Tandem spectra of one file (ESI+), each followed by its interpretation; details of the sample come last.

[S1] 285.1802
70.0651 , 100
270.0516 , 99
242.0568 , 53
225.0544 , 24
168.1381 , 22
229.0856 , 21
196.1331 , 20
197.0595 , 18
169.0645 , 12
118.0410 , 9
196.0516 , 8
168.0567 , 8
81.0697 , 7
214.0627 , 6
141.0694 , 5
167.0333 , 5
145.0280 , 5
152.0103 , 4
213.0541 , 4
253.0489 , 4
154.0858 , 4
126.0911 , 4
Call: Tentative composition C14H25N2O4+. RT = 288 s

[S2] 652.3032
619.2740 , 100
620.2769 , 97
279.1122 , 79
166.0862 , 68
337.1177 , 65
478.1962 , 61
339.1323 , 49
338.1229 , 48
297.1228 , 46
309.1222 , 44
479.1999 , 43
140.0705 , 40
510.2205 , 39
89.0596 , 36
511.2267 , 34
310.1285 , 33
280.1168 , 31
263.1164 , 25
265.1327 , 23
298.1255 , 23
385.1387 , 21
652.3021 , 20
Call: Precursor loses CH4O to 620.2769. By mass alone: 166.0862 C9H12NO2+, 140.0705 C7H10NO2+, 89.0596 C4H9O2+. RT = 286 s

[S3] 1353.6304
109.0283 , 100 C6H5O2+
127.0388 , 96 C6H7O3+
187.0599 , 62 C8H11O5+
97.0283 , 57 C5H5O2+
247.0805 , 56 C10H15O7+
85.0282 , 54 C4H5O2+
81.0334 , 41 C5H5O+
69.0334 , 28 C4H5O+
53.0389 , 26 C4H5+
439.3544 , 25
141.0177 , 23 C6H5O4+
145.0489 , 17 C6H9O4+
99.0440 , 17 C5H7O2+
421.3453 , 16 C30H45O+
61.0284 , 15 C2H5O2+
95.0854 , 15 C7H11+
91.0388 , 14 C3H7O3+
163.0596 , 13 C6H11O5+
379.1219 , 12 C15H23O11+
457.3685 , 12 C30H49O3+
169.0490 , 11 C8H9O4+
109.1010 , 10 C8H13+
Call: Ion C63H101O31+, likely [M+H]+ of C63H100O31; structure open. RT = 288 s

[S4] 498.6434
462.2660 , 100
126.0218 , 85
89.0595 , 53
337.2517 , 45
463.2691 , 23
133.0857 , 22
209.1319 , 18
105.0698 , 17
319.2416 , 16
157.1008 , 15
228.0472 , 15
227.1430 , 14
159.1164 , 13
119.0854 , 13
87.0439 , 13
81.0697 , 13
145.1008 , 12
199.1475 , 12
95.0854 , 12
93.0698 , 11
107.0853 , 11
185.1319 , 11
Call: By mass alone: 159.1164 C12H15+, 157.1008 C12H13+, 145.1008 C11H13+, 133.0857 C6H13O3+, 119.0854 C9H11+, 107.0853 C8H11+, 105.0698 C8H9+, 95.0854 C7H11+, 93.0698 C7H9+, 89.0595 C4H9O2+, 87.0439 C4H7O2+, 81.0697 C6H9+. RT = 290 s

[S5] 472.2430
180.1016 , 100 C10H14NO2+
347.1592 , 27 C18H23N2O5+
303.1696 , 22 C17H23N2O3+
124.0755 , 13 C7H10NO+
472.2425 , 8 precursor
138.0912 , 7 C8H12NO+
108.0442 , 7 C6H6NO+
168.0650 , 6 C8H10NO3+
120.0805 , 4 C8H10N+
121.0885 , 3
Call: Tentative composition C25H34N3O6+. Another ion of the same compound would help confirm this. RT = 291 s

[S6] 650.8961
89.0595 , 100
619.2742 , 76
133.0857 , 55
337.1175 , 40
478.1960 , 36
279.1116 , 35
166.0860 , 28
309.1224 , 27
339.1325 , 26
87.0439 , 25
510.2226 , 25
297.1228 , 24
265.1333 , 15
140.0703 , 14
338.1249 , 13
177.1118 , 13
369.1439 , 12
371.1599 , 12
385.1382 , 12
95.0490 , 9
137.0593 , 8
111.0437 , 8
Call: By mass alone: 140.0703 C7H10NO2+, 133.0857 C6H13O3+, 111.0437 C6H7O2+, 95.0490 C6H7O+, 89.0595 C4H9O2+, 87.0439 C4H7O2+. RT = 284 s

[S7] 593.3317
344.1715 , 100 C19H24N2O4+•
593.3314 , 79 precursor
343.1642 , 55 C19H23N2O4+
285.1590 , 36 C17H21N2O2+
211.1226 , 15 C14H15N2+
164.0703 , 15 C9H10NO2+
468.2474 , 13 C26H34N3O5+
136.0755 , 12 C8H10NO+
225.1382 , 12 C15H17N2+
271.1433 , 10 C16H19N2O2+
469.2554 , 9
212.1302 , 9
270.1352 , 7
283.1431 , 6 C17H19N2O2+
180.1016 , 5 C10H14NO2+
269.1271 , 5 C16H17N2O2+
345.1721 , 4
83.0853 , 3
Call: Ion C33H45N4O6+, likely [M+H]+ of C33H44N4O6; structure open. Class: Tetrapyrroles and derivatives. RT = 287 s.
Structure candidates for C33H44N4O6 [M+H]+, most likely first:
- CCC1=C(C)C(CC2=NC(=Cc3[nH]c(CC4NC(=O)C(C)C4CC)c(C)c3CCC(=O)O)C(CCC(=O)O)=C2C)NC1=O (in silico) 0.17
- not listed 0.83

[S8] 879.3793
177.0543 , 100 C10H9O3+
145.0282 , 73 C9H5O2+
323.0905 , 45 C19H15O5+
439.1849 , 33 C24H27N2O6+
615.2330 , 32 C34H35N2O9+
117.0333 , 29 C8H5O+
120.0807 , 19 C8H10N+
86.0962 , 18 C5H12N+
291.0645 , 14 C18H11O4+
149.0592 , 11 C9H9O2+
72.0807 , 10 C4H10N+
587.2384 , 9 C33H35N2O8+
263.0693 , 9 C17H11O3+
201.0539 , 9 C12H9O3+
89.0384 , 8 C7H5+
70.0650 , 8 C4H8N+
411.1920 , 7 C23H27N2O5+
235.0748 , 5 C16H11O2+
422.1582 , 5 C24H24NO6+
280.0719 , 4 C15H10N3O3+
256.0598 , 4 C14H10NO4+
267.1483 , 4
Call: Ion C48H55N4O12+, likely [M+H]+ of C48H54N4O12; structure open. RT = 300 s

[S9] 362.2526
195.1378 , 100 C12H19O2+
135.1166 , 85 C10H15+
93.0698 , 67 C7H9+
79.0541 , 65 C6H7+
81.0697 , 61 C6H9+
73.0283 , 49 C3H5O2+
291.1949 , 45 C18H27O3+ (H9NO3 lost)
309.2052 , 39 C18H29O4+ (2 H2O + NH3 lost)
95.0855 , 39 C7H11+
67.0542 , 34 C5H7+
69.0698 , 32 C5H9+
109.0645 , 25 C7H9O+
107.0853 , 24 C8H11+
131.0853 , 22 C10H11+
57.0336 , 22 C3H5O+
137.0959 , 22 C9H13O+
97.0647 , 21 C6H9O+
133.1011 , 20 C10H13+
121.1010 , 19 C9H13+
105.0699 , 18 C8H9+
149.1324 , 18 C11H17+
55.0544 , 18 C4H7+
Call: Ion C18H36NO6+, likely [M+NH4]+ of C18H32O6; structure open. RT = 292 s

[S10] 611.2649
478.2609 , 100
126.0218 , 80 C2H8NO3S+
514.2824 , 66 C26H44NO7S+ (H3NO3S lost)
335.2361 , 65
460.2506 , 49
496.2714 , 29
208.0637 , 25 C7H14NO4S+
317.2262 , 18
531.3088 , 18 C26H47N2O7S+ (SO3 lost)
157.1013 , 18 C12H13+
227.1429 , 16 C16H19O+
353.2465 , 15
235.1477 , 12
209.1327 , 12 C16H17+
253.1580 , 10
183.1161 , 10 C14H15+
197.1324 , 10 C15H17+
199.1479 , 9 C15H19+
185.1322 , 9 C14H17+
169.1008 , 9 C13H13+
145.1011 , 9 C11H13+
95.0854 , 9 C7H11+
Call: Ion C26H47N2O10S2+, likely [M+NH4]+ of C26H43NO10S2; structure open. RT = 287 s.
Structure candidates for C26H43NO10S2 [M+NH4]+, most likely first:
- CC(CCC(=O)NCCS(=O)(=O)O)C1CCC2C3C(=O)CC4CC(OS(=O)(=O)O)CCC4(C)C3CC(O)C12C (in silico) 0.06
- CC(CCC(=O)NCCS(=O)(=O)O)C1CCC2C3C(OS(=O)(=O)O)CC4CC(=O)CCC4(C)C3CC(O)C12C (in silico) 0.04
- not listed 0.90

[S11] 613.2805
462.2658 , 100
126.0217 , 65 C2H8NO3S+
480.2766 , 53
498.2875 , 39
337.2518 , 37
319.2410 , 18
209.1319 , 17
516.2977 , 16 C26H46NO7S+ (H3NO3S lost)
227.1429 , 16 C16H19O+
199.1478 , 14 C15H19+
208.0638 , 13 C7H14NO4S+
213.1632 , 12 C16H21+
159.1166 , 12 C12H15+
157.1010 , 12 C12H13+
185.1320 , 10 C14H17+
119.0854 , 9 C9H11+
145.1009 , 9 C11H13+
105.0695 , 9 C8H9+
133.1008 , 9 C10H13+
95.0852 , 8 C7H11+
81.0697 , 8 C6H9+
93.0698 , 8 C7H9+
Call: Composition C26H49N2O10S2+; not identified further. Class: Steroids and steroid derivatives. RT = 294 s

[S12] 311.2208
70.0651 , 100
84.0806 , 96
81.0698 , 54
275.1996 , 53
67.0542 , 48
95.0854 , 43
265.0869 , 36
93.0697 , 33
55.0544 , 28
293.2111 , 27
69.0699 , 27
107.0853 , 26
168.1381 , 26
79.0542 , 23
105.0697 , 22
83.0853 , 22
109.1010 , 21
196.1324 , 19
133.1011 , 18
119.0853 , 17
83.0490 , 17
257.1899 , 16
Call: Precursor loses H2O to 293.2111, 2 H2O to 275.1996, 3 H2O to 257.1899. By mass alone: 133.1011 C10H13+, 119.0853 C9H11+, 109.1010 C8H13+, 107.0853 C8H11+, 105.0697 C8H9+, 95.0854 C7H11+, 93.0697 C7H9+, 84.0806 C5H10N+, 83.0853 C6H11+, 83.0490 C5H7O+, 81.0698 C6H9+, 79.0542 C6H7+, 70.0651 C4H8N+, 69.0699 C5H9+, 67.0542 C5H7+, 55.0544 C4H7+. RT = 301 s

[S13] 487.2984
89.0595 , 100 C4H9O2+
133.0858 , 43 C6H13O3+
87.0440 , 36 C4H7O2+
69.0334 , 34 C4H5O+
99.0441 , 21 C5H7O2+
177.1119 , 15 C8H17O4+
70.0650 , 14 C4H8N+
86.0963 , 12 C5H12N+
111.0439 , 12 C6H7O2+
73.0282 , 10 C3H5O2+
84.0806 , 9 C5H10N+
116.0705 , 8 C5H10NO2+
83.0489 , 8 C5H7O+
137.0597 , 7 C8H9O2+
155.0701 , 6 C8H11O3+
107.0699 , 5 C4H11O3+
73.0648 , 5 C4H9O+
105.0694 , 5 C8H9+
219.1205 , 5 C6H15N6O3+
81.0698 , 5 C6H9+
131.0700 , 4 C6H11O3+
120.0798 , 4 C8H10N+
Call: Tentative composition C20H39N8O6+. The call may need more than this one scan. RT = 282 s.
Structure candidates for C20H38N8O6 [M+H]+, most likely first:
- CC(C)C(NC(=O)C(NC(=O)C(CCCNC(=N)N)NC(=O)C(N)CC(N)=O)C(C)C)C(=O)O (in silico) 0.11
- not listed 0.89

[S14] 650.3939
89.0595 , 100 C4H9O2+
133.0857 , 51 C6H13O3+
87.0439 , 24 C4H7O2+
177.1119 , 13 C8H17O4+
73.0283 , 9 C3H5O2+
111.0440 , 9 C6H7O2+
137.0598 , 7 C8H9O2+
95.0489 , 7 C6H7O+
619.2722 , 6
113.0595 , 5 C6H9O2+
239.1489 , 5 C10H23O6+
155.0698 , 5 C8H11O3+
337.1171 , 5
81.0333 , 4 C5H5O+
69.0335 , 4 C4H5O+
283.1743 , 4 C12H27O7+
478.1945 , 4
287.1483 , 4
99.0439 , 4
107.0702 , 4
199.0962 , 4
86.0961 , 3
Call: Ion C28H60NO15+, likely [M+NH4]+ of C28H56O15; structure open. RT = 283 s.
Structure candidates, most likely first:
- COC(=O)CCOCCOCCOCCOCCOCCOCCOCCOCCOCCOCCOCCOCCO as [M+NH4]+ 0.24
- CC(=O)OCCOCCOCCOCCOCCOCCOCCOCCOCCOCCOCCOCCOCCO as [M+NH4]+ 0.09
- NOCCOCCOCCOCCOCCOCCOCCOCCOCCOCCOCCOCCOCCOCCO as [M+H]+ 0.07
- O=CCOCCOCCOCCOCCOCCOCCOCCOCCOCCOCCOCCOCCOCCO as [M+NH4]+ (in silico) 0.03
- not listed 0.57

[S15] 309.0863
263.0808 , 100 C16H11N2O2+ (CH2O2 lost)
309.0862 , 81 precursor
206.0835 , 28 C14H10N2+•
281.0913 , 22 C16H13N2O3+ (CO lost)
235.0859 , 8 C15H11N2O+ (C2H2O3 lost)
205.0757 , 7 C14H9N2+
207.0914 , 6 C14H11N2+
180.0804 , 6 C13H10N+
59.0493 , 5
234.0779 , 4
217.0758 , 3
Call: [M+H]+ of C17H12N2O4, probably Flazin, O=C(O)c1cc2c([nH]c3ccccc32)c(-c2ccc(CO)o2)n1. Class: Harmala alkaloids. RT = 296 s.
Structure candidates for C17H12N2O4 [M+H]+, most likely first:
- Flazin, O=C(O)c1cc2c([nH]c3ccccc32)c(-c2ccc(CO)o2)n1 0.80
- not listed 0.20

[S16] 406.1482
213.1595 , 100
86.0963 , 71
161.0595 , 55 C10H9O2+
327.1223 , 52 C19H19O5+ (CH5NO3 lost)
371.1111 , 51 C20H19O7+ (H2O + NH3 lost)
285.1108 , 45 C17H17O4+
112.1121 , 40
241.1548 , 35
149.0593 , 33 C9H9O2+
345.1339 , 30 C19H21O6+ (CH3NO2 lost)
169.1334 , 27
203.0698 , 25 C12H11O3+
100.0757 , 24
311.0894 , 22
253.0856 , 21 C16H13O3+
137.0596 , 21 C8H9O2+
69.0698 , 20 C5H9+
121.0646 , 17 C8H9O+
225.0903 , 16 C15H13O2+
91.0542 , 16 C7H7+
195.0649 , 16 C10H11O4+
84.0806 , 14
Call: Composition C20H24NO8+; not identified further. A better scan would help confirm this. RT = 290 s

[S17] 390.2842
104.0704 , 100 C4H10NO2+
86.0599 , 47 C4H8NO+
390.2844 , 29 precursor
58.0653 , 15 C3H8N+
204.1594 , 13 C10H22NO3+
276.1797 , 6 C13H26NO5+
93.0698 , 5 C7H9+
372.1136 , 5
230.0435 , 4
95.0854 , 3
162.0631 , 3
81.0698 , 3
79.0540 , 3
Call: Tentative composition C20H40NO6+. A better scan would help confirm this. RT = 289 s

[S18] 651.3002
619.2745 , 100 C33H39N4O8+ (CH4O lost)
279.1122 , 43 C17H15N2O2+
478.1961 , 42 C26H28N3O6+
337.1172 , 39 C19H17N2O4+
166.0860 , 33 C9H12NO2+
510.2219 , 31 C27H32N3O7+
339.1335 , 29 C19H19N2O4+
140.0704 , 27 C7H10NO2+
297.1225 , 24 C17H17N2O3+
309.1226 , 23 C18H17N2O3+
89.0596 , 22
651.2974 , 18 precursor
265.1328 , 17 C17H17N2O+
338.1260 , 14 C19H18N2O4+•
152.0705 , 14 C8H10NO2+
371.1594 , 12 C20H23N2O5+
385.1378 , 12 C20H21N2O6+
369.1438 , 12 C20H21N2O5+
601.2607 , 11
164.0702 , 10 C9H10NO2+
263.1169 , 10 C17H15N2O+
133.0855 , 10
Call: Ion C34H43N4O9+, likely [M+H]+ of C34H42N4O9; structure open. Class: Tetrapyrroles and derivatives. RT = 289 s.
Structure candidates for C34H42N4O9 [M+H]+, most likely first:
- COC(=O)C1C(=O)c2c([nH]c(CC3NC(=O)C(C)=C3CCO)c2C)C1c1[nH]c(CC2NC(=O)C(CCO)=C2C)c(C)c1CCC(=O)O (in silico) 0.06
- COC(=O)C1C(=O)c2c([nH]c(Cc3[nH]c(C=O)c(C)c3CCO)c2C)C1c1[nH]c(CC2NC(=O)C(CO)C2C)c(C)c1CCC(=O)O (in silico) 0.04
- not listed 0.90

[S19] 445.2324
137.0595 , 100 C8H9O2+
72.0807 , 75 C4H10N+
250.1428 , 54 C14H20NO3+
267.1697 , 51 C14H23N2O3+
445.2318 , 41 precursor
179.0696 , 16 C10H11O3+
86.0962 , 8 C5H12N+
70.0651 , 5 C4H8N+
249.1591 , 4
84.0806 , 3
Call: Tentatively JBIR-94, COc1cc(CCC(=O)NCCCCNC(=O)CCc2ccc(O)c(OC)c2)ccc1O (C24H32N2O6, [M+H]+). Class: Phenols. RT = 280 s.
Structure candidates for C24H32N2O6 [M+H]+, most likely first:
- JBIR-94, COc1cc(CCC(=O)NCCCCNC(=O)CCc2ccc(O)c(OC)c2)ccc1O 0.68
- not listed 0.32

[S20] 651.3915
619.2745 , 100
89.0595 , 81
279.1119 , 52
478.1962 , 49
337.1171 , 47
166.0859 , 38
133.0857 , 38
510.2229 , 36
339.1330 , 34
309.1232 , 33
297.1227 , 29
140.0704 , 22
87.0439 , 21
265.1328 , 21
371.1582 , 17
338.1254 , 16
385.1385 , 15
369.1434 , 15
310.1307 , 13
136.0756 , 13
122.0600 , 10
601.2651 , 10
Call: By mass alone: 140.0704 C7H10NO2+, 136.0756 C8H10NO+, 133.0857 C6H13O3+, 122.0600 C7H8NO+, 89.0595 C4H9O2+, 87.0439 C4H7O2+. RT = 285 s

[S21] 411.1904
177.0543 , 100 C10H9O3+ feruloyl acylium
145.0282 , 59 C9H5O2+
147.0438 , 55 C9H7O2+ coumaroyl acylium
235.1435 , 31 C13H19N2O2+ (*NCCCCNC(=O)C=Cc1ccc(O)cc1)
265.1540 , 23 C14H21N2O3+
117.0333 , 22 C8H5O+
119.0490 , 11 C8H7O+ (*C=Cc1ccc(O)cc1)
149.0594 , 7 C9H9O2+
89.0384 , 6 C7H5+
411.1897 , 6 precursor
72.0806 , 5 C4H10N+
218.1173 , 5 C13H16NO2+ (*CCCCNC(=O)C=Cc1ccc(O)cc1)
89.1071 , 3
Call: [M+H]+ of C23H26N2O5, probably COc1cc(C=CC(=O)NCCCCNC(=O)C=Cc2ccc(O)cc2)ccc1O. Class: Cinnamic acids and derivatives. RT = 284 s.
Structure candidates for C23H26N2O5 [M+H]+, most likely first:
- COc1cc(C=CC(=O)NCCCCNC(=O)C=Cc2ccc(O)cc2)ccc1O 0.73
- Coumaroyl feruloylputrescine, COc1cc(C=CC(=O)N(CCCCN)C(=O)C=Cc2ccc(O)cc2)ccc1O 0.04
- not listed 0.23

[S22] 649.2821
177.0543 , 100 C10H9O3+
617.2598 , 94 C33H37N4O8+ (CH4O lost)
305.1491 , 65 C16H21N2O4+
265.1539 , 58 C14H21N2O3+
145.0284 , 54 C9H5O2+
140.0703 , 28 C7H10NO2+
599.2502 , 23 C33H35N4O7+ (CH6O2 lost)
287.1383 , 23 C16H19N2O3+
227.1177 , 19 C14H15N2O+
167.0698 , 19 C9H11O3+
117.0329 , 16 C8H5O+
418.1784 , 15 C26H26O5+•
204.0650 , 15 C11H10NO3+
122.0599 , 14 C7H8NO+
86.0962 , 14 C5H12N+
476.1842 , 13 C31H26NO4+
477.1877 , 12 C23H29N2O9+
417.1677 , 12
70.0650 , 12 C4H8N+
473.2261 , 12 C25H33N2O7+
84.0807 , 11 C5H10N+
172.0381 , 11
Call: Tentative composition C34H41N4O9+. RT = 286 s

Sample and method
Organism: Mus musculus
Acquired on: Q Exactive
Material: feces
Genotype: wild type
Extract: 70% methanol
Dataset: BAAT knockout mouse metabolome
